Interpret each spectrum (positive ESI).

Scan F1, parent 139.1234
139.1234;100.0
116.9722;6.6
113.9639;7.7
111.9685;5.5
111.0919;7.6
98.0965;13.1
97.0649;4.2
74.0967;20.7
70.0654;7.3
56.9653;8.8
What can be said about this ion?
Best ion formula, uncertain: C8H15N2+. The call may need more than this one scan. (p = 0.73). Elutes at 3.9 min.
Fragment ions: 70.0654 C4H8N+ (loss of C4H7N); 74.0967 C4H12N+ (loss of C4H3N); 98.0965 C6H12N+ (loss of C2H3N); 111.0919 C6H11N2+ (loss of C2H4); 139.1234 precursor

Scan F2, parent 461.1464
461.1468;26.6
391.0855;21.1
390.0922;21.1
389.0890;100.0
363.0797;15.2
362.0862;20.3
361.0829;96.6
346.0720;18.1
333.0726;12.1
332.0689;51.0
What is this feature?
Best ion formula, uncertain: C22H23ClN6NaO2+. (p = 0.62). Elutes at 3.6 min.
Fragment ions: 346.0720 C18H14ClN3NaO+; 361.0829 C18H15ClN4NaO+; 389.0890 C18H15ClN6NaO+ (loss of C4H8O); 461.1468 precursor

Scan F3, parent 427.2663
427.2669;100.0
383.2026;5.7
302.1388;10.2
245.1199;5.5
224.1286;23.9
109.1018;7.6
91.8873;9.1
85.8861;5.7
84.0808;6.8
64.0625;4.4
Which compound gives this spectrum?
By mass alone: 109.1018 C8H13+, 84.0808 C5H10N+. Commonly read as 84.0808 (lysine or pipecolate immonium), though other structures fit. No confident formula. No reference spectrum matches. Elutes at 3.7 min.

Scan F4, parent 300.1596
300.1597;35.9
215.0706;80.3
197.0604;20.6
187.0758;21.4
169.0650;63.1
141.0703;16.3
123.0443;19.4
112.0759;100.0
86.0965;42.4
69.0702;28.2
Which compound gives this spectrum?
Tentatively O=C(C=CC=CC=Cc1ccc(O)c(O)c1)N1CCCCC1 (C18H21NO3, [M+H]+). (p = 0.55). Elutes at 4.0 min.
Ranked candidates for C18H21NO3 [M+H]+: 55% O=C(C=CC=CC=Cc1ccc(O)c(O)c1)N1CCCCC1; 45% something else
Fragment ions: 69.0702 C5H9+; 86.0965 C5H12N+; 112.0759 C6H10NO+; 123.0443 C7H7O2+; 141.0703 C11H9+; 169.0650 C12H9O+; 187.0758 C12H11O2+; 197.0604 C13H9O2+; 215.0706 C13H11O3+ (loss of C5H11N); 300.1597 precursor

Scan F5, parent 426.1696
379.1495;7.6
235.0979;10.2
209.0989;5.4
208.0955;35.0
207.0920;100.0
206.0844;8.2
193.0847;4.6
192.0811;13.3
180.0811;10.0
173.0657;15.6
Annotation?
No confident formula. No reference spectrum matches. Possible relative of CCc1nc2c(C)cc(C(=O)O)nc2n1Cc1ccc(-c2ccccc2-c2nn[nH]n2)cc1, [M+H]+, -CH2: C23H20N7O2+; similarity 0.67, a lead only. Elutes at 3.9 min.

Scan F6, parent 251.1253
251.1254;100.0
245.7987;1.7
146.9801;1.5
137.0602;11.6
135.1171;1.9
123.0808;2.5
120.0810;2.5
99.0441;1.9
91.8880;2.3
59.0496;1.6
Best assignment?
By mass alone: 135.1171 C10H15+, 123.0808 C8H11O+, 120.0810 C8H10N+, 99.0441 C5H7O2+, 59.0496 C3H7O+. Commonly read as 120.0810 (phenylalanine immonium), though other structures fit. No confident formula. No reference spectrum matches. Elutes at 3.6 min.

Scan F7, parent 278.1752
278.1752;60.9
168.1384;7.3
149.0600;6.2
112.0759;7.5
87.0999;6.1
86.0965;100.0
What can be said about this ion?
Likely O=C(CCCCc1ccc(O)c(O)c1)N1CCCCC1 (C16H23NO3, [M+H]+). Likely class: Piperidines. (p = 0.80). Elutes at 3.6 min.
Ranked candidates for C16H23NO3 [M+H]+: 80% O=C(CCCCc1ccc(O)c(O)c1)N1CCCCC1; 20% something else
Fragment ions: 86.0965 C5H12N+ from *N1CCCCC1; 112.0759 C6H10NO+ from *C(=O)N1CCCCC1; 149.0600 C9H9O2+; 168.1384 C10H18NO+ from *CCCCC(=O)N1CCCCC1; 278.1752 precursor

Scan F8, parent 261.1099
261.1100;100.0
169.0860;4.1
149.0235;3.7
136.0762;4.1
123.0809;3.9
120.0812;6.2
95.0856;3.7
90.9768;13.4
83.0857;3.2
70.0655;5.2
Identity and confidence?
By mass alone: 136.0762 C8H10NO+, 123.0809 C8H11O+, 120.0812 C8H10N+, 95.0856 C7H11+, 83.0857 C6H11+, 70.0655 C4H8N+. Commonly read as 136.0762 (tyrosine immonium), 120.0812 (phenylalanine immonium), 70.0655 (proline immonium), though other structures fit. No confident formula. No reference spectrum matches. Elutes at 3.9 min.

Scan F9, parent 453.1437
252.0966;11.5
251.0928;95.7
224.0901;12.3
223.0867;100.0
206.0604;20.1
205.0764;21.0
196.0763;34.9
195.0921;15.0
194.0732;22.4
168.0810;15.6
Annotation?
[M+H]+ of C22H21ClN6O3; a weak lead is CCCCc1nc(Cl)c(C(=O)O)n1Cc1ccc(-c2ccc(O)cc2-c2nn[nH]n2)cc1 or something close to it. Likely class: Benzene and substituted derivatives. (p = 0.52). Elutes at 4.0 min.
Ranked candidates for C22H21ClN6O3 [M+H]+: 9% CCCCc1nc(Cl)c(C(=O)O)n1Cc1ccc(-c2ccccc2-c2nn[nH]n2)c(O)c1 (in silico); 8% CCCCc1nc(Cl)c(C(=O)O)n1Cc1ccc(-c2ccc(O)cc2-c2nn[nH]n2)cc1; 4% CCCCc1nc(Cl)c(C(=O)O)n1Cc1ccc(-c2cc(O)ccc2-c2nn[nH]n2)cc1 (in silico); 79% something else
Fragment ions: 168.0810 C12H10N+; 194.0732 C11H13ClN+; 195.0921 C13H11N2+; 196.0763 C13H10NO+; 205.0764 C14H9N2+; 206.0604 C14H8NO+; 223.0867 C14H11N2O+; 251.0928 C14H11N4O+

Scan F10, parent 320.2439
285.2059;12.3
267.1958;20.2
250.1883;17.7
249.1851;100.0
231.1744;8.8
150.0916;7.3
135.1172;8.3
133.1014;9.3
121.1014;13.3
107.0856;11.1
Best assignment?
Likely formula C16H30O5 ([M+NH4]+, ion C16H34NO5+). A better scan would help confirm this. (p = 0.91). Elutes at 4.0 min.
Fragment ions: 107.0856 C8H11+; 121.1014 C9H13+; 133.1014 C10H13+; 135.1172 C10H15+; 150.0916 C9H12NO+; 231.1744 C16H23O+ (loss of H11NO4); 249.1851 C16H25O2+ (loss of H9NO3); 267.1958 C16H27O3+ (loss of 2 H2O + NH3); 285.2059 C16H29O4+ (loss of H2O + NH3)

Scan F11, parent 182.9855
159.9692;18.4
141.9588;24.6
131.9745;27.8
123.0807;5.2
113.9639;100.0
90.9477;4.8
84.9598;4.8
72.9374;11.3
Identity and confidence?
Reads as inorganic or metal-containing ion. (p = 0.80). Elutes at 3.7 min.

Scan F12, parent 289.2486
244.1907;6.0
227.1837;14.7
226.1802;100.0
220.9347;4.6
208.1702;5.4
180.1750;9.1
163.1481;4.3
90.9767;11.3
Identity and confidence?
Best ion formula, uncertain: C15H33N2O3+. (p = 0.61). Elutes at 3.8 min.
Fragment ions: 163.1481 C12H19+; 180.1750 C12H22N+; 208.1702 C13H22NO+ (loss of C2H11NO2); 226.1802 C13H24NO2+ (loss of C2H9NO); 244.1907 C13H26NO3+ (loss of C2H7N)

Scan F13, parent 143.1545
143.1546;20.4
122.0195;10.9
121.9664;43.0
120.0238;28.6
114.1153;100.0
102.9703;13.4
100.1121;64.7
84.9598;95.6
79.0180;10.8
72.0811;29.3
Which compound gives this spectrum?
Likely formula C8H18N2 ([M+H]+, ion C8H19N2+). Elutes at 3.7 min.

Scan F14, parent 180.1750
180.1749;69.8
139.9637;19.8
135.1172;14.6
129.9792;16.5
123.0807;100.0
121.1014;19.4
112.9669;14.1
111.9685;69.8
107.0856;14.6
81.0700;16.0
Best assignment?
The ion is C12H22N+. Possibly formed in the source. Much of the strong signal is not assigned to this ion. Elutes at 3.8 min.

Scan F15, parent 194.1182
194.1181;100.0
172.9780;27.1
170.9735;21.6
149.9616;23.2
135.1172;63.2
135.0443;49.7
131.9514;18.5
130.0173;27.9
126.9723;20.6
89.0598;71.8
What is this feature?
Best ion formula, uncertain: C11H16NO2+. (p = 0.52). Elutes at 3.8 min.
Ranked candidates: 29% (4-carboxyphenyl)methyl-trimethylazanium, C[N+](C)(C)Cc1ccc(C(=O)O)cc1 as [M]+; 8% 1,3-Benzodioxolylbutanamine, CCC(N)Cc1ccc2c(c1)OCO2 as [M+H]+; 63% something else
Fragment ions: 135.0443 C8H7O2+ (loss of C3H9N); 135.1172 C10H15+ (loss of CHNO2); 194.1181 precursor

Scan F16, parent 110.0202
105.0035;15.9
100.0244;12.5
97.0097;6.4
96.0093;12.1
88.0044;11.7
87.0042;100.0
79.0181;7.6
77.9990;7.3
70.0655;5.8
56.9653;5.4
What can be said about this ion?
Probably not a sample metabolite as such: magnesium adduct ion, MgC2H4N3O+. (p = 0.91). Elutes at 3.9 min.

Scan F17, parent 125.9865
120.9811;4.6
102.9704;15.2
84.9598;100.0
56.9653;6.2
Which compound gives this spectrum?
Probably not a sample metabolite as such: calcium adduct ion, CaC3H4NO2+. (p = 0.65). Elutes at 3.8 min.

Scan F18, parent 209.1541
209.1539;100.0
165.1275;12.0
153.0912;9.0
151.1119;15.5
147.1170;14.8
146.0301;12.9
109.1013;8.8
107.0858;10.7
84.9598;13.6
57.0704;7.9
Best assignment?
Neutral losses: C4H8 to 153.0912. By mass alone: 165.1275 C11H17O+, 151.1119 C10H15O+, 147.1170 C11H15+, 109.1013 C8H13+, 107.0858 C8H11+, 57.0704 C4H9+. No confident formula. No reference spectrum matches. Elutes at 3.8 min.

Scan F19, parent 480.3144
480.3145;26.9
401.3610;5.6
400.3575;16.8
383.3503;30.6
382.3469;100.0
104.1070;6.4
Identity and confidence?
Likely formula C27H45NO4S ([M+H]+, ion C27H46NO4S+). Likely class: Steroids and steroid derivatives. (p = 0.79). Elutes at 3.7 min.
Fragment ions: 104.1070 C5H14NO+; 382.3469 C27H44N+ (loss of H2O4S); 400.3575 C27H46NO+ (loss of SO3); 480.3145 precursor

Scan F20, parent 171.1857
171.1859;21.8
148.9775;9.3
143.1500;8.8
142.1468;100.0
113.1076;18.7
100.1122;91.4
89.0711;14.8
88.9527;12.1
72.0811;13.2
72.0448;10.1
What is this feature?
Likely formula C10H22N2 ([M+H]+, ion C10H23N2+). (p = 0.87). Elutes at 3.7 min.
Ranked candidates for C10H22N2 [M+H]+: 15% N,N,N',N'-tetraethylethene-1,2-diamine, CCN(C=CN(CC)CC)CC; 85% something else
Fragment ions: 72.0811 C4H10N+ (loss of C6H13N); 100.1122 C6H14N+ (loss of C4H9N); 113.1076 C6H13N2+ (loss of C4H10); 171.1859 precursor

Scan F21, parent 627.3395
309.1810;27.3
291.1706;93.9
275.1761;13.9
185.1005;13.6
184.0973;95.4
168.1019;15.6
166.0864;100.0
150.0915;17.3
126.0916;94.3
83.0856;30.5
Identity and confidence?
Likely formula C33H46N4O8 ([M+H]+, ion C33H47N4O8+). Likely class: Tetrapyrroles and derivatives. (p = 0.80). Elutes at 3.7 min.
Fragment ions: 83.0856 C6H11+; 126.0916 C7H12NO+; 150.0915 C9H12NO+; 166.0864 C9H12NO2+; 168.1019 C9H14NO2+; 184.0973 C9H14NO3+; 275.1761 C16H23N2O2+; 291.1706 C16H23N2O3+; 309.1810 C16H25N2O4+

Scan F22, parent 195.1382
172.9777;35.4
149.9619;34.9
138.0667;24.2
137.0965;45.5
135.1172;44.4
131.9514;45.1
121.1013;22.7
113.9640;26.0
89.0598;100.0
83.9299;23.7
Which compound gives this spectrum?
Likely formula C12H18O2 ([M+H]+, ion C12H19O2+). (p = 0.85). Elutes at 3.7 min.
Ranked candidates for C12H18O2 [M+H]+: 17% C=C(C)C1CC=C(C)C(OC(C)=O)C1; 83% something else
Fragment ions: 121.1013 C9H13+ (loss of C3H6O2); 135.1172 C10H15+ (loss of C2H4O2); 137.0965 C9H13O+ (loss of C3H6O)

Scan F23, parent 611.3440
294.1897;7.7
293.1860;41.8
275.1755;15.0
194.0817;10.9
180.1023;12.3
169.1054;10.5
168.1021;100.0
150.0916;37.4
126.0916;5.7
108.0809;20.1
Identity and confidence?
Best ion formula, uncertain: C33H47N4O7+. Likely class: Tetrapyrroles and derivatives. (p = 0.85). Elutes at 3.9 min.
Fragment ions: 108.0809 C7H10N+; 126.0916 C7H12NO+; 150.0916 C9H12NO+; 168.1021 C9H14NO2+; 180.1023 C10H14NO2+; 194.0817 C10H12NO3+; 275.1755 C16H23N2O2+; 293.1860 C16H25N2O3+

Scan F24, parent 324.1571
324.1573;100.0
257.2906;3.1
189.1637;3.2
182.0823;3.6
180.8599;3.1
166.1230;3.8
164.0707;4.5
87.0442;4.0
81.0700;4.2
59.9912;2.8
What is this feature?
Best ion formula, uncertain: C18H23NNaO3+. Another ion of the same compound would help confirm this. (p = 0.72). Elutes at 4.0 min.
Fragment ions: 81.0700 C6H9+; 87.0442 C4H7O2+; 164.0707 C9H10NO2+; 166.1230 C10H16NO+; 182.0823 C9H12NO3+; 189.1637 C14H21+; 324.1573 precursor

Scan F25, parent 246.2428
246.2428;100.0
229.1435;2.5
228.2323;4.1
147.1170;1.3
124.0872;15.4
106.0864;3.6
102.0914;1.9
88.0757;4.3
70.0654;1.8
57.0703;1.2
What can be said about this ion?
The ion is C14H32NO2+. Elutes at 3.7 min.

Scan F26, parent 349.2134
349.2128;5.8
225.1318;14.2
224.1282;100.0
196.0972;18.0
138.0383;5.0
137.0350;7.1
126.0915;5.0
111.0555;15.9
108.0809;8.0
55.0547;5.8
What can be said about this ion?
By mass alone: 126.0915 C7H12NO+, 111.0555 C5H7N2O+, 108.0809 C7H10N+, 55.0547 C4H7+. Tentative formulas, best first: C19H29N2O4+ (70% of fragment height). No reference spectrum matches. Elutes at 3.8 min.

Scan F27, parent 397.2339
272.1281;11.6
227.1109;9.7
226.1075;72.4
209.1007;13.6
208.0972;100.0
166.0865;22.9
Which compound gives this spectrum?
No confident formula. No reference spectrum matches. Elutes at 3.7 min.

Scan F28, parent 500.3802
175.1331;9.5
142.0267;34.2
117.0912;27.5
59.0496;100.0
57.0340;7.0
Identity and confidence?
Tentatively PPG (8), CC(O)COC(C)COC(C)COC(C)COC(C)COC(C)COC(C)COC(C)CO (C24H50O9, [M+NH4]+). (p = 0.70). Elutes at 4.0 min.
Ranked candidates for C24H50O9 [M+NH4]+: 70% PPG (8), CC(O)COC(C)COC(C)COC(C)COC(C)COC(C)COC(C)COC(C)CO; 6% CC(O)COC(C)COC(C)COC(C)COCC(C)OCC(C)OCC(C)OCC(C)O; 24% something else
Fragment ions: 57.0340 C3H5O+; 59.0496 C3H7O+; 117.0912 C6H13O2+; 142.0267 C6H6O4+•; 175.1331 C9H19O3+

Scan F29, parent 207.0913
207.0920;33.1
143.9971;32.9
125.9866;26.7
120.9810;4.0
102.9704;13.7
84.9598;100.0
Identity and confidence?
Best ion formula, uncertain: C14H11N2+. Possibly formed in the source. Much of the strong signal is not assigned to this ion. Elutes at 3.9 min.

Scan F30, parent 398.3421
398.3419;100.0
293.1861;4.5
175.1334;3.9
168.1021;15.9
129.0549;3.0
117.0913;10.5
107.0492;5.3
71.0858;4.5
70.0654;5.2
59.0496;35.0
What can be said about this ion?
Best ion formula, uncertain: C27H44NO+. A better scan would help confirm this. (p = 0.69). Elutes at 3.9 min.
Fragment ions: 59.0496 C3H7O+; 70.0654 C4H8N+; 71.0858 C5H11+; 107.0492 C7H7O+; 398.3419 precursor
